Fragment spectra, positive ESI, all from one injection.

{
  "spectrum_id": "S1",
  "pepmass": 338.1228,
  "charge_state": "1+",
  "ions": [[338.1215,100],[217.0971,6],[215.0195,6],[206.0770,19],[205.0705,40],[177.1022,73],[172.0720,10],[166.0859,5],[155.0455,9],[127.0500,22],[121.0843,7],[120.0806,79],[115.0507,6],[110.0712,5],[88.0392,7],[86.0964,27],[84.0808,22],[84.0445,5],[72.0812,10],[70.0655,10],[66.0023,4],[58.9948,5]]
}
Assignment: Ion formula probably C16H20NO7+. This ion alone may not settle the call. Confidence 0.63. Observed at 0.8 min.
Peaks: 70.0655 = C4H8N+ | 72.0812 = C4H10N+ | 84.0445 = C4H6NO+ | 84.0808 = C5H10N+ | 86.0964 = C5H12N+ | 88.0392 = C3H6NO2+ | 120.0806 = C8H10N+ | 166.0859 = C9H12NO2+ | 205.0705 = C8H13O6+ | 215.0195 = C8H7O7+ | 338.1215 = C16H20NO7+ (precursor)

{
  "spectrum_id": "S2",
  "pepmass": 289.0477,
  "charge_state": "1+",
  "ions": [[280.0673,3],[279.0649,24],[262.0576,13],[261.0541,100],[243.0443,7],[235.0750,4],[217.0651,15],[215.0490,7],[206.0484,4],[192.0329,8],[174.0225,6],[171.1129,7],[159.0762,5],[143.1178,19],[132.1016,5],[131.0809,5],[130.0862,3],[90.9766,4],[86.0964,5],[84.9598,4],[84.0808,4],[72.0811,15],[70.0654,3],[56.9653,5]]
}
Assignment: Precursor loses CO to 261.0541. By mass alone: 131.0809 C5H11N2O2+, 86.0964 C5H12N+, 72.0811 C4H10N+. Ranked ion formulas (unconfirmed): C10H13N2O6S+, score 0.33. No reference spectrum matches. Observed at 1.0 min.

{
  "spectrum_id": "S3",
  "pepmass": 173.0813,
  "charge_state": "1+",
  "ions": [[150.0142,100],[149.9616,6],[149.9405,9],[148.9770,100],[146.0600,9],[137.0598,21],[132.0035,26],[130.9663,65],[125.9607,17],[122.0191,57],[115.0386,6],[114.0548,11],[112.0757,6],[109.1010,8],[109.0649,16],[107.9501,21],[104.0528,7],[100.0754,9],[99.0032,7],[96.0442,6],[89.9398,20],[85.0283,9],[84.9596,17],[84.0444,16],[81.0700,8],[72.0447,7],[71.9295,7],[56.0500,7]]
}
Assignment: Ion formula probably C8H13O4+. This spectrum alone may not be enough to confirm it. Some main peaks are unassigned, so the spectrum may be mixed. Observed at 1.1 min.

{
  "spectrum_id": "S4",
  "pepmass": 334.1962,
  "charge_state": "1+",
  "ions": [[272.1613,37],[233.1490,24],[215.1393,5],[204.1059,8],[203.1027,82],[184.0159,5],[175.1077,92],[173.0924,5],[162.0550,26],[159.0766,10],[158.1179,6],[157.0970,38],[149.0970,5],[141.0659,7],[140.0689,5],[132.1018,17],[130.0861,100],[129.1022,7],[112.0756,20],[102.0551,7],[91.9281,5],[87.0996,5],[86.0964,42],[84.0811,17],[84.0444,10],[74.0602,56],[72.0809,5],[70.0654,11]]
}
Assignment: [M+H]+ of C14H27N3O6; a weak lead is Thr-Thr-Leu, CC(C)CC(NC(=O)C(NC(=O)C(N)C(C)O)C(C)O)C(=O)O or something close to it. Class: Polypeptides. Confidence 0.51. Observed at 1.2 min.
Peaks: 70.0654 = C4H8N+ | 72.0809 = C4H10N+ | 74.0602 = C3H8NO+ | 84.0444 = C4H6NO+ | 84.0811 = C5H10N+ | 86.0964 = C5H12N+ | 102.0551 = C4H8NO2+ | 112.0756 = C6H10NO+ | 129.1022 = C6H13N2O+ | 130.0861 = C6H12NO2+ | 132.1018 = C6H14NO2+ | 141.0659 = C6H9N2O2+ | 149.0970 = C10H13O+ | 157.0970 = C7H13N2O2+ | 158.1179 = C8H16NO2+ | 159.0766 = C6H11N2O3+ | 162.0550 = C9H8NO2+ | 173.0924 = C7H13N2O3+ | 175.1077 = C7H15N2O3+ | 203.1027 = C8H15N2O4+ | 215.1393 = C10H19N2O3+ | 233.1490 = C10H21N2O4+ | 272.1613 = C12H22N3O4+ (C2H6O2 lost)
Ranked candidates for C14H27N3O6 [M+H]+: Thr-Thr-Leu, CC(C)CC(NC(=O)C(NC(=O)C(N)C(C)O)C(C)O)C(=O)O (15%) | Thr-Thr-Ile, CCC(C)C(NC(=O)C(NC(=O)C(N)C(C)O)C(C)O)C(=O)O (11%) | other (74%)

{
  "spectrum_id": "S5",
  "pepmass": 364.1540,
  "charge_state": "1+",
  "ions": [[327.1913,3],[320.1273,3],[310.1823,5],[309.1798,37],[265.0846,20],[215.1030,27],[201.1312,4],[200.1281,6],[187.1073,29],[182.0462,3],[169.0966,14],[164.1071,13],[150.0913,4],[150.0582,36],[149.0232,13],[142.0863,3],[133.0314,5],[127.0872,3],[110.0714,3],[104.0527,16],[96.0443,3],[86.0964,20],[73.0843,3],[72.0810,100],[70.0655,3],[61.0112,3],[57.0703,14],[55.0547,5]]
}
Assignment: [M+H]+ of C14H25N3O6S; a weak lead is Val-Asp-Met, CSCCC(NC(=O)C(CC(=O)O)NC(=O)C(N)C(C)C)C(=O)O or something close to it. Confidence 0.54. Observed at 1.2 min.
Peaks: 55.0547 = C4H7+ | 57.0703 = C4H9+ | 72.0810 = C4H10N+ | 86.0964 = C5H12N+ | 104.0527 = C4H10NS+ | 133.0314 = C5H9O2S+ | 149.0232 = C8H5O3+ | 150.0582 = C5H12NO2S+ | 150.0913 = C9H12NO+ | 164.1071 = C10H14NO+ | 169.0966 = C8H13N2O2+ | 187.1073 = C8H15N2O3+ | 200.1281 = C10H18NO3+ | 215.1030 = C9H15N2O4+ | 265.0846 = C9H17N2O5S+ (C5H9NO lost)
Ranked candidates for C14H25N3O6S [M+H]+: Val-Asp-Met, CSCCC(NC(=O)C(CC(=O)O)NC(=O)C(N)C(C)C)C(=O)O (54%) | other (46%)

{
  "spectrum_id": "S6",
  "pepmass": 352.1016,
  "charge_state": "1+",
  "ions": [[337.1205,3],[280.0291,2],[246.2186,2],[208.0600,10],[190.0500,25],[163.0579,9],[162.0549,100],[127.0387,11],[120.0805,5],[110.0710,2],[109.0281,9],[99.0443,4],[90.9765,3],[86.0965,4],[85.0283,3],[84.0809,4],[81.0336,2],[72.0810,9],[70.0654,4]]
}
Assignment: Ion formula probably C16H18NO8+. This ion alone may not settle the call. Confidence 0.87. Observed at 1.2 min.
Peaks: 70.0654 = C4H8N+ | 72.0810 = C4H10N+ | 86.0965 = C5H12N+ | 109.0281 = C6H5O2+ | 120.0805 = C8H10N+ | 127.0387 = C6H7O3+ | 162.0549 = C9H8NO2+ | 190.0500 = C10H8NO3+ | 208.0600 = C10H10NO4+

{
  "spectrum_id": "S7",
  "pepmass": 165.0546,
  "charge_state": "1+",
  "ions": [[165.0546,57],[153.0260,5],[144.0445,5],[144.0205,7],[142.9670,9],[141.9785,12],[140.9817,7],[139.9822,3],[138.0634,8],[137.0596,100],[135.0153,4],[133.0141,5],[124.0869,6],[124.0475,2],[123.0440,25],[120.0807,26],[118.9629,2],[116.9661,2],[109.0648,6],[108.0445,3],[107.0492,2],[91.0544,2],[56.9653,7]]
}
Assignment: Precursor loses CO to 137.0596, C2H2O to 123.0440. Ranked ion formulas (unconfirmed): C9H9O3+, score 0.86. If C9H9O3+: main product ions: 137.0596 C8H9O2+, 123.0440 C7H7O2+, 109.0648 C7H9O+. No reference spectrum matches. Observed at 1.3 min.

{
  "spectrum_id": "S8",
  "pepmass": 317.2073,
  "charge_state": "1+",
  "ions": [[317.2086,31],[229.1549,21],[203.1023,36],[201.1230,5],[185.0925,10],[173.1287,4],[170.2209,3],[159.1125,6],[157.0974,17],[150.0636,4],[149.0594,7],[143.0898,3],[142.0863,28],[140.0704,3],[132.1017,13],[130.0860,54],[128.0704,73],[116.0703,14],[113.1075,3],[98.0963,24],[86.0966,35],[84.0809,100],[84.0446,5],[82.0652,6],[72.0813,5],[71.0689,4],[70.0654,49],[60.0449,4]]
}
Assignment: Ion C15H29N2O5+, likely [M+H]+ of C15H28N2O5; structure open. Confidence 0.84. Observed at 1.3 min.
Peaks: 70.0654 = C4H8N+ | 72.0813 = C4H10N+ | 82.0652 = C5H8N+ | 84.0446 = C4H6NO+ | 84.0809 = C5H10N+ | 86.0966 = C5H12N+ | 98.0963 = C6H12N+ | 116.0703 = C5H10NO2+ | 128.0704 = C6H10NO2+ | 130.0860 = C6H12NO2+ | 132.1017 = C6H14NO2+ | 142.0863 = C7H12NO2+ | 149.0594 = C9H9O2+ | 157.0974 = C7H13N2O2+ | 159.1125 = C7H15N2O2+ | 185.0925 = C8H13N2O3+ | 201.1230 = C9H17N2O3+ | 203.1023 = C8H15N2O4+ | 229.1549 = C11H21N2O3+ (C4H8O2 lost) | 317.2086 = C15H29N2O5+ (precursor)

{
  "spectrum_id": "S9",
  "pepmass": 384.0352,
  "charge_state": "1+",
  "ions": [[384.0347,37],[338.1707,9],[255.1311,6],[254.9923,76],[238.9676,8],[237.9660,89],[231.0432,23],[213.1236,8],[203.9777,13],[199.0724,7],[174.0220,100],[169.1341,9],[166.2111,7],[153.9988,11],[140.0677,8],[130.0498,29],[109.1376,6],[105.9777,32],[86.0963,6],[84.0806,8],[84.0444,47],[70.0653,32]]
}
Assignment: Ion formula probably C11H18N3O6S3+. Confidence 0.69. Observed at 1.3 min.
Peaks: 70.0653 = C4H8N+ | 84.0444 = C4H6NO+ | 84.0806 = C5H10N+ | 86.0963 = C5H12N+ | 130.0498 = C5H8NO3+ | 153.9988 = C3H8NO2S2+ | 169.1341 = C9H17N2O+ | 174.0220 = C6H8NO3S+ | 199.0724 = C8H11N2O4+ | 203.9777 = C6H6NO3S2+ | 231.0432 = C8H11N2O4S+ | 237.9660 = C6H8NO3S3+ | 254.9923 = C6H11N2O3S3+ | 384.0347 = C11H18N3O6S3+ (precursor)
Ranked candidates for C11H19N3O7S3 [M+H-H2O]+: NC(CCC(=O)NC(CSSSCC(N)C(=O)O)C(=O)O)C(=O)O (in silico) (9%) | NC(CSSSCC(N)C(=O)NC(CCC(=O)O)C(=O)O)C(=O)O (in silico) (8%) | other (83%)

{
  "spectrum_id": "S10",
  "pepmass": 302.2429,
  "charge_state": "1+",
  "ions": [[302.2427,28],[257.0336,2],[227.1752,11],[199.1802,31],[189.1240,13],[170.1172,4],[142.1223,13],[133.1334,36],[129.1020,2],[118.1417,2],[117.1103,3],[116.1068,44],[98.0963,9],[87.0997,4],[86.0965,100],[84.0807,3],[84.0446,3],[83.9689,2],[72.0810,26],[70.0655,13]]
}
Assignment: Ion C15H32N3O3+, likely [M+H]+ of C15H31N3O3; structure open. Confidence 0.82. Observed at 1.4 min.
Peaks: 70.0655 = C4H8N+ | 72.0810 = C4H10N+ | 86.0965 = C5H12N+ | 98.0963 = C6H12N+ | 116.1068 = C6H14NO+ | 133.1334 = C6H17N2O+ | 142.1223 = C8H16NO+ | 170.1172 = C9H16NO2+ | 189.1240 = C8H17N2O3+ | 199.1802 = C11H23N2O+ | 227.1752 = C12H23N2O2+ (C3H9NO lost) | 302.2427 = C15H32N3O3+ (precursor)

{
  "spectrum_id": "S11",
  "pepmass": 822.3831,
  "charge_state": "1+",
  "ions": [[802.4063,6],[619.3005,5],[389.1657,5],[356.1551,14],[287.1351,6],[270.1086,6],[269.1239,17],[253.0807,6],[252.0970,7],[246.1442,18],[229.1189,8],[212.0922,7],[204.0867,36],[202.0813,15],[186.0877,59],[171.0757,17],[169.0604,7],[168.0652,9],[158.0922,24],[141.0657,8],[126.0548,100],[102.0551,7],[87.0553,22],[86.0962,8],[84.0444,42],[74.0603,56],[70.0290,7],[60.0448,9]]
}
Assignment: By mass alone: 171.0757 C7H11N2O3+, 169.0604 C7H9N2O3+, 102.0551 C4H8NO2+, 87.0553 C3H7N2O+, 86.0962 C5H12N+, 84.0444 C4H6NO+, 74.0603 C3H8NO+, 70.0290 C3H4NO+, 60.0448 C2H6NO+. Often a marker: 84.0444 (glutamate or glutamine fragment); isomers are possible. Formula: undetermined. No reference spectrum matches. Observed at 1.5 min.

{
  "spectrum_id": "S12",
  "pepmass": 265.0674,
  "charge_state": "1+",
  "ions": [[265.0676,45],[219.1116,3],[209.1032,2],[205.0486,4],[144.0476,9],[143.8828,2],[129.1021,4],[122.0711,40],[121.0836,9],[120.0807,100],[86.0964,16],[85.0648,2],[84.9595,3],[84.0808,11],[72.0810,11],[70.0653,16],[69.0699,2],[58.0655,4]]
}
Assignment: Formula: undetermined. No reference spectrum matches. Observed at 1.5 min.

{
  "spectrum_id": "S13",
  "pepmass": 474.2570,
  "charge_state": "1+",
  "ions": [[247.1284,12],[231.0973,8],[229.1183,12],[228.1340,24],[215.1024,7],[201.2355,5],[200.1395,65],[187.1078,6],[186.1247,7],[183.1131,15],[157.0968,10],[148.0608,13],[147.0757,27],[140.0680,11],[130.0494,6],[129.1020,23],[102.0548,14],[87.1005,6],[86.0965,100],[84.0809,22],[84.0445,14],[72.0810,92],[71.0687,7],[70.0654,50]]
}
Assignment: Ion formula probably C20H36N5O8+. A better scan would help confirm this. Confidence 0.73. Observed at 1.5 min.
Peaks: 70.0654 = C4H8N+ | 72.0810 = C4H10N+ | 84.0445 = C4H6NO+ | 84.0809 = C5H10N+ | 86.0965 = C5H12N+ | 102.0548 = C4H8NO2+ | 129.1020 = C6H13N2O+ | 130.0494 = C5H8NO3+ | 147.0757 = C5H11N2O3+ | 157.0968 = C7H13N2O2+ | 183.1131 = C9H15N2O2+ | 187.1078 = C8H15N2O3+ | 200.1395 = C9H18N3O2+ | 215.1024 = C9H15N2O4+ | 228.1340 = C10H18N3O3+ | 229.1183 = C10H17N2O4+ | 231.0973 = C9H15N2O5+ | 247.1284 = C10H19N2O5+

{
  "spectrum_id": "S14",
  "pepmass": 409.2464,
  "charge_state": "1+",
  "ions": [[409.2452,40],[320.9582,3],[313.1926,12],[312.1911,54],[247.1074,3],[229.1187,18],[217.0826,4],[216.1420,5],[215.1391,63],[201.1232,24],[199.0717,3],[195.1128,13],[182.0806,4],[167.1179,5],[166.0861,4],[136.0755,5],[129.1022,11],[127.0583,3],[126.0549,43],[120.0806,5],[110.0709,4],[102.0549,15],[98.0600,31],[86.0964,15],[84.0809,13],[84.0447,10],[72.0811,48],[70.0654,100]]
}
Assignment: Ion formula probably C20H33N4O5+. A better scan would help confirm this. Confidence 0.71. Observed at 1.5 min.
Peaks: 70.0654 = C4H8N+ | 72.0811 = C4H10N+ | 84.0447 = C4H6NO+ | 84.0809 = C5H10N+ | 86.0964 = C5H12N+ | 98.0600 = C5H8NO+ | 102.0549 = C4H8NO2+ | 110.0709 = C5H8N3+ | 120.0806 = C8H10N+ | 126.0549 = C6H8NO2+ | 129.1022 = C6H13N2O+ | 136.0755 = C8H10NO+ | 167.1179 = C9H15N2O+ | 195.1128 = C10H15N2O2+ | 201.1232 = C9H17N2O3+ | 215.1391 = C10H19N2O3+ | 217.0826 = C8H13N2O5+ | 229.1187 = C10H17N2O4+ | 312.1911 = C15H26N3O4+ (C5H7NO lost) | 409.2452 = C20H33N4O5+ (precursor)
Ranked candidates for C20H32N4O5 [M+H]+: CC(C)C(NC(=O)C1CCCN1C(=O)C1CCCN1C(=O)C1CCCN1)C(=O)O (in silico) (14%) | other (86%)

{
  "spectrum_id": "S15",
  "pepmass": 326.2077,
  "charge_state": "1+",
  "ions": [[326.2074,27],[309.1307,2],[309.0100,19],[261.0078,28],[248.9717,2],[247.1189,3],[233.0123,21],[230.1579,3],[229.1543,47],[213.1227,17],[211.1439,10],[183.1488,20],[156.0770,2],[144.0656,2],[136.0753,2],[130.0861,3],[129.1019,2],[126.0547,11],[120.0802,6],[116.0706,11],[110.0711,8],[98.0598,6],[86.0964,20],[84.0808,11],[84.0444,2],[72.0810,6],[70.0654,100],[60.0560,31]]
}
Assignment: Ion C16H28N3O4+, likely [M+H]+ of C16H27N3O4; structure open. Confidence 0.89. Observed at 1.6 min.
Peaks: 70.0654 = C4H8N+ | 72.0810 = C4H10N+ | 84.0808 = C5H10N+ | 86.0964 = C5H12N+ | 98.0598 = C5H8NO+ | 110.0711 = C5H8N3+ | 116.0706 = C5H10NO2+ | 120.0802 = C8H10N+ | 126.0547 = C6H8NO2+ | 183.1488 = C10H19N2O+ | 211.1439 = C11H19N2O2+ | 213.1227 = C10H17N2O3+ | 229.1543 = C11H21N2O3+ (C5H7NO lost) | 326.2074 = C16H28N3O4+ (precursor)
Ranked candidates for C16H27N3O4 [M+H]+: Pro-Ile-Pro, CCC(C)C(NC(=O)C1CCCN1)C(=O)N1CCCC1C(=O)O (39%) | Pro-Leu-Pro, CC(C)CC(NC(=O)C1CCCN1)C(=O)N1CCCC1C(=O)O (7%) | Ile-Pro-Pro, CCC(C)C(N)C(=O)N1CCCC1C(=O)N1CCCC1C(=O)O (4%) | other (50%)

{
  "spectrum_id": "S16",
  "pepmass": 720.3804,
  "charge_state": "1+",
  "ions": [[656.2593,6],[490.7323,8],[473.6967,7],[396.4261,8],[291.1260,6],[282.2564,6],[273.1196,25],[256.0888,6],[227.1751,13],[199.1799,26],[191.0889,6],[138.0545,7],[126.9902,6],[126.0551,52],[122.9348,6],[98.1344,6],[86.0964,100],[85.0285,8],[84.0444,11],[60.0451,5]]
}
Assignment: By mass alone: 86.0964 C5H12N+, 85.0285 C4H5O2+, 84.0444 C4H6NO+. Often a marker: 86.0964 (leucine or isoleucine immonium); isomers are possible. Formula: undetermined. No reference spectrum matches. Observed at 1.6 min.

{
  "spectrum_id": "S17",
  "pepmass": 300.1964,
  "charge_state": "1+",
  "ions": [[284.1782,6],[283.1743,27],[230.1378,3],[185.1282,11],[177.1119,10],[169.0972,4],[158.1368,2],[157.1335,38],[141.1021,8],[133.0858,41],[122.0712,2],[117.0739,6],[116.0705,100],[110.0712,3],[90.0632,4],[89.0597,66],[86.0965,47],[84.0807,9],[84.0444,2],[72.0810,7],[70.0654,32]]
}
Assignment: By mass alone: 116.0705 C5H10NO2+, 89.0597 C4H9O2+, 86.0965 C5H12N+, 84.0807 C5H10N+, 72.0810 C4H10N+, 70.0654 C4H8N+. Often a marker: 89.0597 (polyethylene glycol unit), 86.0965 (leucine or isoleucine immonium), 70.0654 (proline immonium); isomers are possible. Formula: undetermined. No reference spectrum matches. Observed at 1.7 min.

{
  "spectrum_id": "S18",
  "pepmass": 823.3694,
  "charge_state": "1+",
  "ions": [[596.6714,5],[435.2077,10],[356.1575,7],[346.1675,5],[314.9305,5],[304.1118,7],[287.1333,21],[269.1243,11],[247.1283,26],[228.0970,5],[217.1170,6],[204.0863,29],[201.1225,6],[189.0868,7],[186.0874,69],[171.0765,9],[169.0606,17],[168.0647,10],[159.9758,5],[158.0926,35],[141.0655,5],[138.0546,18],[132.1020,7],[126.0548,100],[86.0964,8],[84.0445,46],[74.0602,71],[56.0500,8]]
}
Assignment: By mass alone: 86.0964 C5H12N+, 84.0445 C4H6NO+, 74.0602 C3H8NO+, 56.0500 C3H6N+. Often a marker: 84.0445 (glutamate or glutamine fragment); isomers are possible. Formula: undetermined. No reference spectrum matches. Observed at 1.7 min.

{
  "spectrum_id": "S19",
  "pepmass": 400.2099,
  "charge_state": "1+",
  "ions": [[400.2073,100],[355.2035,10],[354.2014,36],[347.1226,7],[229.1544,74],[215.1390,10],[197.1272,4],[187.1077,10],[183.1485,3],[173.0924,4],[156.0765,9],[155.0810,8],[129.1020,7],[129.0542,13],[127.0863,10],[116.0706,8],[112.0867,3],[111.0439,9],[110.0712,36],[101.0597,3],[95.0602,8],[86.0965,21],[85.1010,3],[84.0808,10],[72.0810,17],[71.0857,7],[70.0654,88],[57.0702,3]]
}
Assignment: Ion C18H30N3O7+, likely [M+H]+ of C18H29N3O7; structure open. Confidence 0.74. Observed at 1.7 min.
Peaks: 70.0654 = C4H8N+ | 71.0857 = C5H11+ | 72.0810 = C4H10N+ | 84.0808 = C5H10N+ | 86.0965 = C5H12N+ | 95.0602 = C5H7N2+ | 110.0712 = C5H8N3+ | 111.0439 = C6H7O2+ | 116.0706 = C5H10NO2+ | 127.0863 = C6H11N2O+ | 129.0542 = C6H9O3+ | 129.1020 = C6H13N2O+ | 155.0810 = C7H11N2O2+ | 156.0765 = C6H10N3O2+ | 173.0924 = C7H13N2O3+ | 187.1077 = C8H15N2O3+ | 197.1272 = C10H17N2O2+ | 215.1390 = C10H19N2O3+ | 229.1544 = C11H21N2O3+ | 354.2014 = C17H28N3O5+ (CH2O2 lost) | 400.2073 = C18H30N3O7+ (precursor)

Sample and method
Species: Mus musculus
MS platform: Q Exactive
Sample: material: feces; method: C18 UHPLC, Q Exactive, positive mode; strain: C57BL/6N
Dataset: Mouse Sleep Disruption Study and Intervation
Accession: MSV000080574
